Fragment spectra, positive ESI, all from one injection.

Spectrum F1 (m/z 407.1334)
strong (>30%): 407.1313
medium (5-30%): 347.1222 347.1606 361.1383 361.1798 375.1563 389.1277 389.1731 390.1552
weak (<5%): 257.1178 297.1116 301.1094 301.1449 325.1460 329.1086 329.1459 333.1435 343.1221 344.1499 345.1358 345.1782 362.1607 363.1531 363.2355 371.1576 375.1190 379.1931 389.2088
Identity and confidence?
Ion formula probably C20H23O9+. A better scan would help confirm this. Retention 224 s.

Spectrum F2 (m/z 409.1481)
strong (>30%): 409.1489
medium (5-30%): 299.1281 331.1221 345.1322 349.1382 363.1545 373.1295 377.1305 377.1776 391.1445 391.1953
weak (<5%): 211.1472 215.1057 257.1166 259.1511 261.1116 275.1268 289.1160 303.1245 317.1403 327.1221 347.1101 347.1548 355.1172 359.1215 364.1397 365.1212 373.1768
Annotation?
Ion formula probably C20H25O9+. Retention 238 s.

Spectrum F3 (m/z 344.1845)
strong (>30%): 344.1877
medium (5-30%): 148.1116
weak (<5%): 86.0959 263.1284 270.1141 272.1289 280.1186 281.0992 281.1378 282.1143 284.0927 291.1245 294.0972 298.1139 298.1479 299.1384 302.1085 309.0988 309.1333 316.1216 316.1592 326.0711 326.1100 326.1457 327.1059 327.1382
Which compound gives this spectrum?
Low-mass fragments fit 148.1116 C10H14N+, 86.0959 C5H12N+. Ranked ion formulas (unconfirmed): C20H26NO4+ 0.08. Retention 225 s.

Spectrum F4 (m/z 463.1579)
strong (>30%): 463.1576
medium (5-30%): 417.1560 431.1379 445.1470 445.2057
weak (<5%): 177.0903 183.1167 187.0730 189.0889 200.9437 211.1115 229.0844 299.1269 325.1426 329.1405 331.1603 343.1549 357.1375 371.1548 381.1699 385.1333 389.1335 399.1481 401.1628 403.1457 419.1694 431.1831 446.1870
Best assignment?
Ion C23H27O10+, likely [M+H]+ of C23H26O10; structure open. Retention 257 s.

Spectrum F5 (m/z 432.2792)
strong (>30%): 89.0591 [C4H9O2+ (piece *CCOCCO)] 133.0853 [C6H13O3+ (piece *CCOCCOCCO)]
medium (5-30%): 177.1113 [C8H17O4+ (piece *CCOCCOCCOCCO)] 414.1539 414.1994
What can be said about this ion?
[M+NH4]+ of C18H38O10, probably Nonaethylene glycol, OCCOCCOCCOCCOCCOCCOCCOCCOCCO. Class: Organooxygen compounds. Retention 207 s.
Candidates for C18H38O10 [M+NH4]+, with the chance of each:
Nonaethylene glycol, OCCOCCOCCOCCOCCOCCOCCOCCOCCO, p=85%
not listed, p=15%

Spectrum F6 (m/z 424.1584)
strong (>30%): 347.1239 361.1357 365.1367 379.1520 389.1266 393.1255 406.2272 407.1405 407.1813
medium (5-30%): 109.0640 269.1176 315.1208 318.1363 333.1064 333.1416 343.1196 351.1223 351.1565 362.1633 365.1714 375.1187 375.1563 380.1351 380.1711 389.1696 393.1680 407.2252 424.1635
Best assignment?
Low-mass fragments fit 109.0640 C7H9O+. Retention 211 s.

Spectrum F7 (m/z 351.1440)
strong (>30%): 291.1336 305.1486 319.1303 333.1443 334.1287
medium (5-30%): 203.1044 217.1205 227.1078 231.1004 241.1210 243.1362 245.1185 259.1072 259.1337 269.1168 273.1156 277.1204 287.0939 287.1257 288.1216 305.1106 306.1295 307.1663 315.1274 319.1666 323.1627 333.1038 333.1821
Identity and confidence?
Ion formula probably C18H23O7+. A better scan would help confirm this. Retention 221 s.

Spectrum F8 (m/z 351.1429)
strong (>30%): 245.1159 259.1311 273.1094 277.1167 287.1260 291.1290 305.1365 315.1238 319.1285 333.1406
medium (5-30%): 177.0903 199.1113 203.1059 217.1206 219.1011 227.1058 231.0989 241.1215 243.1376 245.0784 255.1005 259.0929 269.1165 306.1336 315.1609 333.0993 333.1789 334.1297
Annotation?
Ion C18H23O7+, likely [M+H]+ of C18H22O7; structure open. Retention 250 s.

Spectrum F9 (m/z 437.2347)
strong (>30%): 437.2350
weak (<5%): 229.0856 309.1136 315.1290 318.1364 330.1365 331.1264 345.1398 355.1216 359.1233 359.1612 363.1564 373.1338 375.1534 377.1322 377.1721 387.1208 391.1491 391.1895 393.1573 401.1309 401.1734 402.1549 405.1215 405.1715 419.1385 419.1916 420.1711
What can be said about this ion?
Ion formula probably C18H38NaO10+. Another ion of the same compound would help confirm this. Retention 208 s.

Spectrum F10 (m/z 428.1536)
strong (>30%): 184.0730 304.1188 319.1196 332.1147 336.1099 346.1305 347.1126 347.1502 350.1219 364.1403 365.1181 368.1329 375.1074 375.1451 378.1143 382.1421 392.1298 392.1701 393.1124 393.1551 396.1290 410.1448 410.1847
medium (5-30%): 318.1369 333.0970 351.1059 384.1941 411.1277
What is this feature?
Neutral losses: C2H4O2 to 368.1329. Retention 206 s.

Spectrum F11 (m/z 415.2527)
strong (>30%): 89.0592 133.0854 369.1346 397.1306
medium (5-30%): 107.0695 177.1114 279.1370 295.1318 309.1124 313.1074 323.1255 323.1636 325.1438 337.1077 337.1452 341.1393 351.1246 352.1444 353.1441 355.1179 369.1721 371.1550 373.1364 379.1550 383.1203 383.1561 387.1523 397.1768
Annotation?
[M+H]+ of C18H38O10; best candidate, uncertain: Nonaethylene glycol, OCCOCCOCCOCCOCCOCCOCCOCCOCCO. Retention 208 s.

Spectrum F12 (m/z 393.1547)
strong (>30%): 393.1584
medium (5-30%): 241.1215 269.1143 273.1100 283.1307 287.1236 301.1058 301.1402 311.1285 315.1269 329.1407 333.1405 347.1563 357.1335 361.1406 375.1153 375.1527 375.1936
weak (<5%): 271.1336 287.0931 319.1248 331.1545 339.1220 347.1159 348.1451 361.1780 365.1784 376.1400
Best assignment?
Neutral losses: 2 H2O to 357.1335, 3 H2O to 339.1220. Retention 248 s.

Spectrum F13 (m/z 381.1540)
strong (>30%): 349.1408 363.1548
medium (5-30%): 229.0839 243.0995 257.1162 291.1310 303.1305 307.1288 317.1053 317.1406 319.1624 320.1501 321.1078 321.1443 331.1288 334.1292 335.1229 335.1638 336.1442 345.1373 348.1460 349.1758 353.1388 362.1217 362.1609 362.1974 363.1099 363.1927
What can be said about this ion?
Ion formula probably C19H25O8+. A better scan would help confirm this. Retention 226 s.

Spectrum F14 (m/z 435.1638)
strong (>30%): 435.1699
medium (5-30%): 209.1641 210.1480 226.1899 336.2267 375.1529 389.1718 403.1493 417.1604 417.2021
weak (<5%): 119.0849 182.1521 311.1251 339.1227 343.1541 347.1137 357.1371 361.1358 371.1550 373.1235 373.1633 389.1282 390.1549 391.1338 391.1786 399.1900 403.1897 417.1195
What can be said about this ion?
Low-mass fragments fit 119.0849 C9H11+. Retention 252 s.

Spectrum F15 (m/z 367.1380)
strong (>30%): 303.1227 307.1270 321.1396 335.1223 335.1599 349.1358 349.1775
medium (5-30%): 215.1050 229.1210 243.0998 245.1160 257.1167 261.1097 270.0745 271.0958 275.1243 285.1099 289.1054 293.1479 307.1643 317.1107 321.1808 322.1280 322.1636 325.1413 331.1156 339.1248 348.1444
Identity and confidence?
The ion is C18H23O8+. A better scan would help confirm this. Retention 236 s.

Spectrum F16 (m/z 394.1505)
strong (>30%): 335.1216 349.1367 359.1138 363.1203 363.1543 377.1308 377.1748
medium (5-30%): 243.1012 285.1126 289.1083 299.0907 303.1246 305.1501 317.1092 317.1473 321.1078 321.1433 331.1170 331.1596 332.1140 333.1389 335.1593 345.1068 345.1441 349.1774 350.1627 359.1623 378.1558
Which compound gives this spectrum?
Neutral losses: H2O + NH3 to 359.1138. Retention 215 s.

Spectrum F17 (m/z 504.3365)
strong (>30%): 89.0591 [C4H9O2+] 133.0854 [C6H13O3+]
medium (5-30%): 87.0433 [C4H7O2+] 107.0695 [C4H11O3+] 177.1114 [C8H17O4+] 486.1837
weak (<5%): 130.0852 131.0692 [C6H11O3+] 221.1375 440.1789 458.1883 459.2814 468.1563 472.1682
Identity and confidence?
[M+NH4]+ of C22H46O11; best candidate, uncertain: CCOCCOCCOCCOCCOCCOCCOCCOCCOCCOCCO. Class: Organooxygen compounds. Retention 209 s.
Candidates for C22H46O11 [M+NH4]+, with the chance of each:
CCOCCOCCOCCOCCOCCOCCOCCOCCOCCOCCO, p=63%
OCCOCCOCCOCCOCCCCOCCOCCOCCOCCOCCO, p=3%
not listed, p=34%

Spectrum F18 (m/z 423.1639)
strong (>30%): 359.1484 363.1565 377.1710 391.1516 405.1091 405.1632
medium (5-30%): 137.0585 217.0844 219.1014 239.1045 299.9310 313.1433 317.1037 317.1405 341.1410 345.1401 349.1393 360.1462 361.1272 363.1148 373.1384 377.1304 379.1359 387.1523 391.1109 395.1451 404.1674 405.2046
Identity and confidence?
Neutral losses: CH2O2 + H2O to 359.1484. Retention 245 s.

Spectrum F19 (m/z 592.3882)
strong (>30%): 89.0590 [C4H9O2+] 133.0852 [C6H13O3+]
medium (5-30%): 87.0434 [C4H7O2+] 107.0695 [C4H11O3+] 131.0691 [C6H11O3+] 177.1113 [C8H17O4+]
weak (<5%): 130.0856 134.0887 149.1165 175.0961 221.1370 574.2520
Best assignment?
Ion C26H58NO13+, likely [M+NH4]+ of C26H54O13; structure open. Retention 237 s.
Candidates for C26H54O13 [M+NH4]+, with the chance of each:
CCOCCOCCOCCOCCOCCOCCOCCOCCOCCOCCOCCOCCO, p=43%
OCCOCCOCCOCCOCCOCCCCOCCOCCOCCOCCOCCOCCO, p=5%
not listed, p=52%

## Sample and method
Source given for the study: environmental samples
Acquired on: Q Exactive
Study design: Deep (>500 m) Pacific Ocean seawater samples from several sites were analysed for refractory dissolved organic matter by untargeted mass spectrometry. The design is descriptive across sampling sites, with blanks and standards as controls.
Material: deep seawater dissolved organic matter
Setting: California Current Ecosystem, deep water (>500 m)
Dataset: Refractory Dissolved Organic Matter Project - Lab
Keywords: dissolved organic matter
Accession: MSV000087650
